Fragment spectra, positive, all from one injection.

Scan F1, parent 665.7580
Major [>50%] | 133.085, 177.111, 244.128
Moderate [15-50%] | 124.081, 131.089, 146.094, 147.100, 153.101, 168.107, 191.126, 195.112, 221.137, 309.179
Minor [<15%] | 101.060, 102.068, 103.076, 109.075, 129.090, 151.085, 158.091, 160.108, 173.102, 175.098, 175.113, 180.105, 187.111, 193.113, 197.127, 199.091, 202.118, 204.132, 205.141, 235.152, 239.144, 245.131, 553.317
Low-mass fragments fit 158.091 C6H12N3O2+, 133.085 C6H13O3+, 109.075 C6H9N2+, 103.076 C5H11O2+, 101.060 C5H9O2+. Possible markers: 133.085 (polyethylene glycol unit). It comes off at 413 s.

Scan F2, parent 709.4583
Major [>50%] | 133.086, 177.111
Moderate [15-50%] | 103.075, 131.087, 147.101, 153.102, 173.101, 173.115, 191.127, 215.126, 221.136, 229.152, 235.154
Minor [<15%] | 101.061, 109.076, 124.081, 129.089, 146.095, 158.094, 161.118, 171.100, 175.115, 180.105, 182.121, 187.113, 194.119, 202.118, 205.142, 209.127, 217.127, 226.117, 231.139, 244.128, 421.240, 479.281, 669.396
Low-mass fragments fit 153.102 C8H13N2O+, 133.086 C6H13O3+, 109.076 C6H9N2+, 103.075 C5H11O2+. Possible markers: 133.086 (polyethylene glycol unit). It comes off at 438 s.

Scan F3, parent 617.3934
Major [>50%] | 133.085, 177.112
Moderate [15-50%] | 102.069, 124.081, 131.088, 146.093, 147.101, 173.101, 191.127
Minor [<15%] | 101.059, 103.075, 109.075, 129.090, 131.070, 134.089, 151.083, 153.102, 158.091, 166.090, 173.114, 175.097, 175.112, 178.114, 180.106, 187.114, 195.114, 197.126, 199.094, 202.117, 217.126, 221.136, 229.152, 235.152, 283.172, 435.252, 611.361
Low-mass fragments fit 158.091 C6H12N3O2+, 153.102 C8H13N2O+, 147.101 C7H15O3+, 133.085 C6H13O3+, 109.075 C6H9N2+, 103.075 C5H11O2+. Possible markers: 133.085 (polyethylene glycol unit). It comes off at 407 s.

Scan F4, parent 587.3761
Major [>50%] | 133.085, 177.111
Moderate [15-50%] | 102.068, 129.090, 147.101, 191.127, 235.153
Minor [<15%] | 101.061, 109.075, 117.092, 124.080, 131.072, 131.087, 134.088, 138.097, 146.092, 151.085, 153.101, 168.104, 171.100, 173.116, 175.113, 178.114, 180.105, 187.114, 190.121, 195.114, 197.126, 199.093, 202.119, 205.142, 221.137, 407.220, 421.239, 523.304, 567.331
Low-mass fragments fit 147.101 C7H15O3+, 133.085 C6H13O3+, 109.075 C6H9N2+. Possible markers: 133.085 (polyethylene glycol unit). It comes off at 416 s.

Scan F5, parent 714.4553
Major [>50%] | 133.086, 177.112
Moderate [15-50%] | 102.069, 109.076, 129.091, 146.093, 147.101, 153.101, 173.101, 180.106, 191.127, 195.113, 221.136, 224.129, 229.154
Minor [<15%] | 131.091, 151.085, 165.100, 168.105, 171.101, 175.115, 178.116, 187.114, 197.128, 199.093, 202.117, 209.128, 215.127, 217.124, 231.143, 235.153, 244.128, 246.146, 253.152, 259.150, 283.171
Low-mass fragments fit 171.101 C9H15O3+, 133.086 C6H13O3+, 129.091 C7H13O2+, 109.076 C6H9N2+. Possible markers: 133.086 (polyethylene glycol unit). It comes off at 420 s.

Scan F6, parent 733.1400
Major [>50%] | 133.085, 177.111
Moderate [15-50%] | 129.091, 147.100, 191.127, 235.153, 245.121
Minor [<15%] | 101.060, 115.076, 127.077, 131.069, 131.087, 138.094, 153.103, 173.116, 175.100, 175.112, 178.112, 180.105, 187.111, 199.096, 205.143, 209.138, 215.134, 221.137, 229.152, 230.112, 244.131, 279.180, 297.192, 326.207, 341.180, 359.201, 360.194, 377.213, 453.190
Low-mass fragments fit 133.085 C6H13O3+, 129.091 C7H13O2+, 101.060 C5H9O2+. Possible markers: 133.085 (polyethylene glycol unit). It comes off at 436 s.

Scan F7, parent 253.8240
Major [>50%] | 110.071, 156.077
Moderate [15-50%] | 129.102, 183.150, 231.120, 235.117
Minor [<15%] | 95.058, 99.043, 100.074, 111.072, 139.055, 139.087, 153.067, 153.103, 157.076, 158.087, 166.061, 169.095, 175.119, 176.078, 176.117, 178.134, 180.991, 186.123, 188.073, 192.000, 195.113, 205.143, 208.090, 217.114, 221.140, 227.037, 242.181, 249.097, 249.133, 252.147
Not annotated. It comes off at 51 s.

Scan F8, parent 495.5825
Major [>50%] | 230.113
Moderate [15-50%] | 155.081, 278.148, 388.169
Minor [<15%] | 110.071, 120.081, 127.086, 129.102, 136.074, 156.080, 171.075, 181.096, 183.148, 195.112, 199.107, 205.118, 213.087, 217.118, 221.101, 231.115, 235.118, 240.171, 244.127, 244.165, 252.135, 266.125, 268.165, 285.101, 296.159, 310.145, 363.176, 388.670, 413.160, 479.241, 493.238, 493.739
Low-mass fragments fit 171.075 C7H11N2O3+, 155.081 C7H11N2O2+, 129.102 C6H13N2O+, 110.071 C5H8N3+. It comes off at 227 s.

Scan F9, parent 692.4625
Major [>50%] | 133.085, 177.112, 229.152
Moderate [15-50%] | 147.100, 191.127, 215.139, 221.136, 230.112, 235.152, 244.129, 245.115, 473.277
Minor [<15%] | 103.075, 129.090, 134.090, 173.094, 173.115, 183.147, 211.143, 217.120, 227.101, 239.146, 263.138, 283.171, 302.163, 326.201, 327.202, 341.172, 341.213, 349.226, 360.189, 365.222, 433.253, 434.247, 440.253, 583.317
Low-mass fragments fit 129.090 C7H13O2+, 103.075 C5H11O2+. It comes off at 379 s.

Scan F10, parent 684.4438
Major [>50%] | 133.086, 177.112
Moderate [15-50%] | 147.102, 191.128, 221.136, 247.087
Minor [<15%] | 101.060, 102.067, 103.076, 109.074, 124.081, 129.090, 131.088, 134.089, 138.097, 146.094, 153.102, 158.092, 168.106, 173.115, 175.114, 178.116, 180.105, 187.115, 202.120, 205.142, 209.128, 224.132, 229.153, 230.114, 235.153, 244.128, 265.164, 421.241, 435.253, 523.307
Low-mass fragments fit 158.092 C6H12N3O2+, 153.102 C8H13N2O+, 147.102 C7H15O3+, 133.086 C6H13O3+, 103.076 C5H11O2+, 101.060 C5H9O2+. Possible markers: 133.086 (polyethylene glycol unit). It comes off at 429 s.

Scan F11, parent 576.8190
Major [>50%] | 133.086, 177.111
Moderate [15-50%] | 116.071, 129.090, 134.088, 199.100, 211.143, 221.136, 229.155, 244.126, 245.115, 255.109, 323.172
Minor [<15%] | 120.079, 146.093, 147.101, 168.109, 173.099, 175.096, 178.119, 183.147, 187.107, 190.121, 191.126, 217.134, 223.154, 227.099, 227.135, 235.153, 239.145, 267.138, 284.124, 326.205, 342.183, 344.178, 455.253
Low-mass fragments fit 147.101 C7H15O3+, 133.086 C6H13O3+, 129.090 C7H13O2+, 116.071 C5H10NO2+. Possible markers: 133.086 (polyethylene glycol unit). It comes off at 389 s.

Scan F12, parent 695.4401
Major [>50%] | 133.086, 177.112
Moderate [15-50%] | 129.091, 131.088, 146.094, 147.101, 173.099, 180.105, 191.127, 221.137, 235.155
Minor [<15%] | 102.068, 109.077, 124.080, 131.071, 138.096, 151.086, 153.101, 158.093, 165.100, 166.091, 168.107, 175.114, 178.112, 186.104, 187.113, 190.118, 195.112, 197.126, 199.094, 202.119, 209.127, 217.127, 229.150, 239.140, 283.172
Low-mass fragments fit 147.101 C7H15O3+, 133.086 C6H13O3+, 129.091 C7H13O2+. Possible markers: 133.086 (polyethylene glycol unit). It comes off at 411 s.

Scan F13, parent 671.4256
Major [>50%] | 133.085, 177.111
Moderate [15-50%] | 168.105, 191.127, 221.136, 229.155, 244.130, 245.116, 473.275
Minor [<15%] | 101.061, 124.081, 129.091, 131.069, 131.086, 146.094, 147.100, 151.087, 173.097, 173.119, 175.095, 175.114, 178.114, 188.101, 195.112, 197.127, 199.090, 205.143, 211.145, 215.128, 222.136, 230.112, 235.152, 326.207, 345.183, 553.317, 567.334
Low-mass fragments fit 133.085 C6H13O3+, 129.091 C7H13O2+. Possible markers: 133.085 (polyethylene glycol unit). It comes off at 395 s.

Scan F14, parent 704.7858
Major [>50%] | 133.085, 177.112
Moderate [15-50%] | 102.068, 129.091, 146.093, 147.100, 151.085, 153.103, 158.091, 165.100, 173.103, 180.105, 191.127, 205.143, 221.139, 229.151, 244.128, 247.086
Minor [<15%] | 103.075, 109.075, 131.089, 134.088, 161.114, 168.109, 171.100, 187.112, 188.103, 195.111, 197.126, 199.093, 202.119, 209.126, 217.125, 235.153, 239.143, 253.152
Low-mass fragments fit 173.103 C6H13N4O2+, 133.085 C6H13O3+, 129.091 C7H13O2+, 103.075 C5H11O2+. Possible markers: 133.085 (polyethylene glycol unit). It comes off at 430 s.

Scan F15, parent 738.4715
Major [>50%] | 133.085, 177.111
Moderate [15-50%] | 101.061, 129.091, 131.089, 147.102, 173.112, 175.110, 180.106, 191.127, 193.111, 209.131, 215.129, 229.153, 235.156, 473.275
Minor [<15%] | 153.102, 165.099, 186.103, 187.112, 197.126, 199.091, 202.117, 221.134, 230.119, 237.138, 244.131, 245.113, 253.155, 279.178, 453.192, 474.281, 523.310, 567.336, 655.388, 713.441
Low-mass fragments fit 153.102 C8H13N2O+, 147.102 C7H15O3+, 129.091 C7H13O2+. It comes off at 436 s.

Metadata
Organism: Cutibacterium acnes
Acquired on: maXis
Preparation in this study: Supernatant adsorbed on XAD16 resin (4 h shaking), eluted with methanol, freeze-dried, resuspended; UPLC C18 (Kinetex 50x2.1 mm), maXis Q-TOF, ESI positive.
Medium: BHI liquid medium
Material: culture supernatant XAD16 extract
Method: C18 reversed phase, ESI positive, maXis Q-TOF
Setting: anaerobic culture
Strain: KPA171202
Treatment: monoculture
Dataset: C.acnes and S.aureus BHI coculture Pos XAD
